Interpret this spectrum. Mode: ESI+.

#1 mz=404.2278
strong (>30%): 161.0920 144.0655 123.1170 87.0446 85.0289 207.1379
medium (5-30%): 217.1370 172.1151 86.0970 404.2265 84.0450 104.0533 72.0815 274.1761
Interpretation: Composition C19H34NO8+; not identified further. A better scan would help confirm this. (p = 0.94). RT 2.3 min.
Annotated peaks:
  85.0289 C4H5O2+
  87.0446 C4H7O2+
  123.1170 C9H15+
  207.1379 C13H19O2+
  404.2265 C19H34NO8+ (precursor)

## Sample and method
Species: Homo sapiens
MS platform: Q Exactive
Study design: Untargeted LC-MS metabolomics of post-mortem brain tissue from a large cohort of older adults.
Material: brain tissue
Title: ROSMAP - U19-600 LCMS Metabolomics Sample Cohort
